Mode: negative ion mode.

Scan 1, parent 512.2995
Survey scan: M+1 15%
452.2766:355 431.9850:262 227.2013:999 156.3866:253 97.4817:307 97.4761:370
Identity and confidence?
Likely the lipid LPC 14:0 (C22H46NO7P, [M+HCOO]-). Retention 1.3 min. Collision energy 25.

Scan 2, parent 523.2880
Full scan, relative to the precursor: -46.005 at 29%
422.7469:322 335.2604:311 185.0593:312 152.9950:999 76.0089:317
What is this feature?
Ion formula probably C24H45NO9P-. What was isolated is the M+1 isotope of that ion. Confidence 0.69. Retention 1.5 min. Collision energy 25.

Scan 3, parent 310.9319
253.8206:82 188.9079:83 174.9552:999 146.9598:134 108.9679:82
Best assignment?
Reads as inorganic or metal-containing ion. Confidence 0.65. The spectrum may be mixed. Retention 2.1 min. Collision energy 25.

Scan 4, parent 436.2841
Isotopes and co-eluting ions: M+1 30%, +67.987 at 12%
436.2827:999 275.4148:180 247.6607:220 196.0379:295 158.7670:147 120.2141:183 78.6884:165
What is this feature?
Composition C21H43NO6P-; not identified further. This scan alone may not settle the call. Retention 2.4 min. Collision energy 25.

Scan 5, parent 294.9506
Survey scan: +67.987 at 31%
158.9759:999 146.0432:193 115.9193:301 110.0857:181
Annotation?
Reads as inorganic or metal-containing ion. Confidence 0.65. Retention 2.7 min. Collision energy 25.

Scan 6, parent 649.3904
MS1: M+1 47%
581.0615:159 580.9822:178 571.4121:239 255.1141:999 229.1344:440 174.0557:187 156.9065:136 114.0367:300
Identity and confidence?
Formula candidates: C35H59N2O5P2-, score 0.09. Retention 3.9 min. Collision energy 25.

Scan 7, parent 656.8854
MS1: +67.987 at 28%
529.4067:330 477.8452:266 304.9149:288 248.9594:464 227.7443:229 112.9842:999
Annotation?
Reads as inorganic or metal-containing ion. Confidence 0.65. Retention 4.2 min. Collision energy 25.

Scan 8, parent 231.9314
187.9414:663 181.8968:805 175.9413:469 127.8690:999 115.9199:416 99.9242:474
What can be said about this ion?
Reads as inorganic or metal-containing ion. Confidence 0.80. Retention 4.7 min. Collision energy 25.

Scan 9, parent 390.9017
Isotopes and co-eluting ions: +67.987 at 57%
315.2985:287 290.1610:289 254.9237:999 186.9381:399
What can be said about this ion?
Reads as inorganic or metal-containing ion. Confidence 0.65. Retention 4.8 min. Collision energy 25.

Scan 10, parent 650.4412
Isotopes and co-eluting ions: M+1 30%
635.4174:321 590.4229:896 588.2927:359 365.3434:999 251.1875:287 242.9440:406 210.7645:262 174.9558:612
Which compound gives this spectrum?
Tentatively the lipid LPC 24:1 (C32H64NO7P, [M+HCOO]-). Retention 5.4 min. Collision energy 25.

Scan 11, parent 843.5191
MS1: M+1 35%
762.6980:234 567.8981:272 327.2329:478[C22H31O2-] 305.2490:999[C20H33O2-] 198.1829:215
What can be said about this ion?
Ion C48H76O10P-, likely [M-H]- of C48H77O10P; structure open. Confidence 0.78. Retention 5.8 min. Collision energy 25.

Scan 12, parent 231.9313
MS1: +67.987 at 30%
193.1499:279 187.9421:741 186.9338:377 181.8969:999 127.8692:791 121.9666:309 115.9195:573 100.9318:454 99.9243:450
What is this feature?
Reads as inorganic or metal-containing ion. Confidence 0.80. Retention 6.0 min. Collision energy 25.

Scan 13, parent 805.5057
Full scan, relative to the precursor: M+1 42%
679.4587:290[C42H63O7-] 426.0291:228 327.2339:396 267.2332:999[C17H31O2-] 263.8301:243 75.9077:214
What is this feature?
Ion formula probably C45H74O10P-. Retention 6.1 min. Collision energy 25.

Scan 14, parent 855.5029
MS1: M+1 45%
855.5007:999[C45H76O13P- precursor] 299.9619:341 255.2325:622[C16H31O2-] 241.0127:464[C6H10O8P-] 96.0015:389
Annotation?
Likely the lipid PI 36:5 (C45H77O13P, [M-H]-). This scan alone may not settle the call. Confidence 0.75. Retention 6.3 min. Collision energy 25.

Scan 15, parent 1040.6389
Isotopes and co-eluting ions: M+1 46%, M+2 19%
994.6311:773[C50H92NO18-] 633.2634:515 221.0662:537[C8H13O7-] 179.0556:999[C6H11O6-] 135.1514:451 83.8946:455
Identity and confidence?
Ion formula probably C51H94NO20-. Confidence 0.59. Retention 6.6 min. Collision energy 25.

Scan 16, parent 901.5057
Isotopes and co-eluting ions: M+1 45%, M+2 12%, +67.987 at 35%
845.8381:111 833.5178:999 714.2513:106 491.2061:104 253.2172:117[C16H29O2-] 241.0113:226 230.2796:132
What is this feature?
Likely the lipid PI 34:2 (C43H79O13P, [M-H+HCOONa]-). This ion alone may not settle the call. Confidence 0.72. Retention 7.1 min. Collision energy 25.

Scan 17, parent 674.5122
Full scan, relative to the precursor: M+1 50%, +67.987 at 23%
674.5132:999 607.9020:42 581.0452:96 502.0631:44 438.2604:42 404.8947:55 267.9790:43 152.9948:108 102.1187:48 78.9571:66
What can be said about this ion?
Ion formula probably C37H73NO7P-. This scan alone may not settle the call. Retention 8.2 min. Collision energy 25.

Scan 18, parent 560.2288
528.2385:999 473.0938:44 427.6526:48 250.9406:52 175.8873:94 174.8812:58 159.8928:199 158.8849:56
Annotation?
Unassigned. Retention 8.2 min. Collision energy 25.

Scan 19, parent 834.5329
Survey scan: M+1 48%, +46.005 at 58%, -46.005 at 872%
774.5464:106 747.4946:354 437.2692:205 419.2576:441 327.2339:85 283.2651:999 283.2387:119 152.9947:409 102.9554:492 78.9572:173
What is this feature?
Composition C46H77NO10P-; not identified further. Retention 8.5 min. Collision energy 25.

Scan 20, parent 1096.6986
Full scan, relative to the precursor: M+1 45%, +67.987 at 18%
1050.6912:999[C54H100NO18-] 413.3580:535 193.8611:421 179.0559:579[C6H11O6-]
Best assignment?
Composition C55H102NO20-; not identified further. Likely class: Sphingolipids. This scan alone may not settle the call. Confidence 0.96. Retention 9.1 min. Collision energy 25.

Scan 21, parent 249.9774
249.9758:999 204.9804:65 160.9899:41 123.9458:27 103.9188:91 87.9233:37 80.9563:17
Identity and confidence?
Reads as inorganic or metal-containing ion. Confidence 0.80. Retention 9.2 min. Collision energy 25.

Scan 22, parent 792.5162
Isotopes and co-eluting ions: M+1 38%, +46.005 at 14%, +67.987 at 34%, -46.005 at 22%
724.5307:526 580.9600:137 580.8771:135 470.8617:58 438.3007:79 414.1673:63 331.2650:107[C22H35O2-] 303.2331:999[C20H31O2-] 296.2090:59 138.9103:59
Which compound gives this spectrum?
Ion formula probably C42H76NNaO9P-. This ion alone may not settle the call. Confidence 0.59. Retention 9.4 min. Collision energy 25.

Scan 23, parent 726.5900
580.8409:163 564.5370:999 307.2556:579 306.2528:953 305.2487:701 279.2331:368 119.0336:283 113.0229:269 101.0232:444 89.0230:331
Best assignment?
[M-H]- of HexCer 36:1;O2, C42H81NO8. The spectrum may be mixed. Retention 9.7 min. Collision energy 25.

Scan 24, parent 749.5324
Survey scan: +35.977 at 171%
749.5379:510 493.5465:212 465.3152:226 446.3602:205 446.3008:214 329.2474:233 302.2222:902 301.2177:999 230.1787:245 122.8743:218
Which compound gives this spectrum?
Composition C43H75NO7P-; not identified further. What was isolated is the M+1 isotope of that ion. Retention 9.8 min. Collision energy 25.

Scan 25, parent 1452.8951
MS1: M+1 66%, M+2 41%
751.5438:212 701.5350:219 700.5248:190 464.3180:133[C30H42NO3-] 304.2365:294 303.2333:999[C20H31O2-] 290.0884:446[C11H16NO8-] 282.2521:245 281.2481:768[C18H33O2-] 87.0072:131
What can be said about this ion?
Tentatively GM2 d20:1/21:0, CCCCCCCCCCCCCCCC=CC(O)C(COC1OC(CO)C(OC2OC(CO)C(OC3OC(CO)C(O)C(O)C3NC(C)=O)C(OC3(C(=O)O)CC(O)C(NC(C)=O)C(C(O)C(O)CO)O3)C2O)C(O)C1O)NC(=O)CCCCCCCCCCCCCCCCCCCC or a related isomer (C72H131N3O26, [M-H]-). Confidence 0.51. Retention 10.4 min. Collision energy 25.
Candidates for C72H131N3O26 [M-H]-, with the chance of each: 23% GM2 d18:1/23:0, CCCCCCCCCCCCCC=CC(O)C(COC1OC(CO)C(OC2OC(CO)C(OC3OC(CO)C(O)C(O)C3NC(C)=O)C(OC3(C(=O)O)CC(O)C(NC(C)=O)C(C(O)C(O)CO)O3)C2O)C(O)C1O)NC(=O)CCCCCCCCCCCCCCCCCCCCCC | 4% GM2 d20:1/21:0, CCCCCCCCCCCCCCCC=CC(O)C(COC1OC(CO)C(OC2OC(CO)C(OC3OC(CO)C(O)C(O)C3NC(C)=O)C(OC3(C(=O)O)CC(O)C(NC(C)=O)C(C(O)C(O)CO)O3)C2O)C(O)C1O)NC(=O)CCCCCCCCCCCCCCCCCCCC | 73% other

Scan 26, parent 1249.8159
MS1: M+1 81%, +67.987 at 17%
1249.8088:328[C64H117N2O21- precursor] 771.7228:137[C51H95O4-] 730.3428:123[C35H54O16-•] 721.2661:168 290.0872:999[C11H16NO8-] 220.0808:146 202.1540:114 150.9810:117 132.0673:113[C5H10NO3-] 87.0068:348
Best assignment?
Tentatively GM3 d18:1/23:0, CCCCCCCCCCCCCC=CC(O)C(COC1OC(CO)C(OC2OC(CO)C(O)C(OC3(C(=O)O)CC(O)C(NC(C)=O)C(C(O)C(O)CO)O3)C2O)C(O)C1O)NC(=O)CCCCCCCCCCCCCCCCCCCCCC or a related isomer (C64H118N2O21, [M-H]-). Confidence 0.51. Retention 10.5 min. Collision energy 25.
Candidates for C64H118N2O21 [M-H]-, with the chance of each: 42% GM3 d18:1/23:0, CCCCCCCCCCCCCC=CC(O)C(COC1OC(CO)C(OC2OC(CO)C(O)C(OC3(C(=O)O)CC(O)C(NC(C)=O)C(C(O)C(O)CO)O3)C2O)C(O)C1O)NC(=O)CCCCCCCCCCCCCCCCCCCCCC | 20% GM3 d20:1/21:0, CCCCCCCCCCCCCCCC=CC(O)C(COC1OC(CO)C(OC2OC(CO)C(O)C(OC3(C(=O)O)CC(O)C(NC(C)=O)C(C(O)C(O)CO)O3)C2O)C(O)C1O)NC(=O)CCCCCCCCCCCCCCCCCCCC | 38% other

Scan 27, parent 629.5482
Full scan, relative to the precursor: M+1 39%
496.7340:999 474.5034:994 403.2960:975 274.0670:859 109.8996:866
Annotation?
Reads as inorganic or metal-containing ion. Confidence 0.65. Retention 11.2 min. Collision energy 25.

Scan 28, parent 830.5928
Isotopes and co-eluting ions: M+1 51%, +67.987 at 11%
784.6606:274 770.5765:237 743.5634:193 622.6053:268 621.6045:160 580.6817:304 496.1671:113 281.2485:999[C18H33O2-] 279.2331:124[C18H31O2-] 165.9251:112
What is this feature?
Likely the lipid PC 36:2 (C44H84NO8P, [M+HCOO]-). Confidence 0.73. Retention 11.3 min. Collision energy 25.

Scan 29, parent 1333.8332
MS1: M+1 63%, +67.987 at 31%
1265.8354:537 520.0858:452 404.2803:340[C24H38NO4-] 312.0721:373[C13H14NO8-] 290.0891:999[C12H15N2NaO5-•] 289.3376:403 117.0716:357[C9H9-] 87.0069:432[CH4NaO3-]
Best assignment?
Ion formula probably C66H122N2NaO23-. This ion alone may not settle the call. Confidence 0.55. Retention 11.3 min. Collision energy 25.

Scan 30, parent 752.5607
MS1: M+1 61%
528.5356:98[C33H70NO3-] 305.2486:999[C20H33O2-] 153.6841:79 149.5728:79 104.1227:88 97.4774:545 83.4200:81 78.1975:71
What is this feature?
Ion C43H79NO7P-, likely [M-H]- of C43H80NO7P; structure open. Confidence 0.82. Retention 11.4 min. Collision energy 25.

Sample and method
Organism: Homo sapiens
Instrument: Thermo Q Exactive Orbitrap
Study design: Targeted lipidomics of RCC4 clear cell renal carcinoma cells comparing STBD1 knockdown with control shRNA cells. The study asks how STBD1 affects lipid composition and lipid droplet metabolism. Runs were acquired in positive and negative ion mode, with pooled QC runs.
Run details: method: negative ion mode; material: renal cancer cells; medium: DMEM with 10% fetal bovine serum; genotype: STBD1 knockdown (shSTBD1); extract: methanol-chloroform lipid extraction; strain: RCC4
Project: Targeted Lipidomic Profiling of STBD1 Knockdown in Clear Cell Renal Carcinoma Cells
